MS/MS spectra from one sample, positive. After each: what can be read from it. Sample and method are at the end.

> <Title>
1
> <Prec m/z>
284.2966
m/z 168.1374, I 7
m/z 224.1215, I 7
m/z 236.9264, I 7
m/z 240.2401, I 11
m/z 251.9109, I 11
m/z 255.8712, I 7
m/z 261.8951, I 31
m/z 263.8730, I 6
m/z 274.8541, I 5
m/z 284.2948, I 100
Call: Ion formula probably C18H38NO+. A better scan would help confirm this. It comes off at 712 s.

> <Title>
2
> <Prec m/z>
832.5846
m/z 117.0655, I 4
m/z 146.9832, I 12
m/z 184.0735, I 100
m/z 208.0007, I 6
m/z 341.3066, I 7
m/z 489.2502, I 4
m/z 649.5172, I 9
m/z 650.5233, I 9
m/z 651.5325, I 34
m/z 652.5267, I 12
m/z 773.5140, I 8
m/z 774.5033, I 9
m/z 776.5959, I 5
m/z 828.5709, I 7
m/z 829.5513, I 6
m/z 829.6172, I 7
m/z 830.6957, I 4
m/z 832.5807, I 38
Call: A weak lead: PC 40:7, C48H82NO8P, [M+H]+. Estimated probability 0.55. It comes off at 737 s.
Annotated peaks: 146.9832 C4H4O4P+; 184.0735 C5H15NO4P+; 773.5140 C45H74O8P+ (loss of C3H9N); 774.5033 C44H73NO8P+ (loss of C4H10); 832.5807 precursor

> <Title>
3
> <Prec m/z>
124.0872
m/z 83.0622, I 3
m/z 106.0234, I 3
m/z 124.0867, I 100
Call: Ion formula probably C6H10N3+. A better scan would help confirm this. It comes off at 717 s.

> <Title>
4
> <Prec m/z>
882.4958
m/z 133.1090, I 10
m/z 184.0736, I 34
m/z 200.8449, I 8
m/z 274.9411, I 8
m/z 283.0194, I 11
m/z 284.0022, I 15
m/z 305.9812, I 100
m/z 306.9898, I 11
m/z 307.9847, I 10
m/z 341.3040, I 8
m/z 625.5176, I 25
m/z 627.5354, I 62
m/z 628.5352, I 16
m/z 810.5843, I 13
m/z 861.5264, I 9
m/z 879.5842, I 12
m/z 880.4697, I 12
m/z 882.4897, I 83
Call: Unknown. It comes off at 714 s.

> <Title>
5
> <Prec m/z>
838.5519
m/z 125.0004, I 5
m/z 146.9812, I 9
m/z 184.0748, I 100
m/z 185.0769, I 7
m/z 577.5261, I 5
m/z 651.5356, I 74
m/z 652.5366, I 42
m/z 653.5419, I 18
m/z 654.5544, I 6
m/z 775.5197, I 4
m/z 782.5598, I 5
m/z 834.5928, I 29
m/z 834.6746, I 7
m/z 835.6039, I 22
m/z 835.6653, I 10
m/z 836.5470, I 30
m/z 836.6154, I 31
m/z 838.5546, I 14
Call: Ion formula probably C46H79NO10P+. What was isolated is the M+2 isotope of that ion. It comes off at 721 s.

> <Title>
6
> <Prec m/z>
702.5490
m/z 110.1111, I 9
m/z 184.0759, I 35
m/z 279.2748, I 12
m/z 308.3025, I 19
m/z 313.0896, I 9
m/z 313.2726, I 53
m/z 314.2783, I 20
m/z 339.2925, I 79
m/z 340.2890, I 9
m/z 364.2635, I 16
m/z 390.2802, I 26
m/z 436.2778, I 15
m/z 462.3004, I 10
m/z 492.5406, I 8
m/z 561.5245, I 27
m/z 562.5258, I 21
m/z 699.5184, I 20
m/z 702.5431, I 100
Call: No annotation. It comes off at 712 s.

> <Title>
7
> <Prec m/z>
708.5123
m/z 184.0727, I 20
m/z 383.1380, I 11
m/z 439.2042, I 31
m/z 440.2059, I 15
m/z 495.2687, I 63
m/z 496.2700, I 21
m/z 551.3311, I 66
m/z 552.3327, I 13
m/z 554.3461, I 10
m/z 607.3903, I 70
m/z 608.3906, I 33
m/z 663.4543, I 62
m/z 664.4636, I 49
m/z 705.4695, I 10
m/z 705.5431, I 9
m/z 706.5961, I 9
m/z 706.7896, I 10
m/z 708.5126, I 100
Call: Ion formula probably C37H75NO9P+. A better scan would help confirm this. Estimated probability 0.68. It comes off at 736 s.
Annotated peaks: 184.0727 C5H15NO4P+; 439.2042 C19H36O9P+; 495.2687 C23H44O9P+; 551.3311 C27H52O9P+; 554.3461 C26H53NO9P+; 607.3903 C31H60O9P+; 663.4543 C35H68O9P+ (loss of C2H7N); 708.5126 precursor

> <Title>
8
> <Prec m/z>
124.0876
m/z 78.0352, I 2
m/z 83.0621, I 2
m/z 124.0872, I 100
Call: The ion is C6H10N3+. A better scan would help confirm this. It comes off at 749 s.

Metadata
Acquired on: maXis
Sample: run type: pooled QC
Project: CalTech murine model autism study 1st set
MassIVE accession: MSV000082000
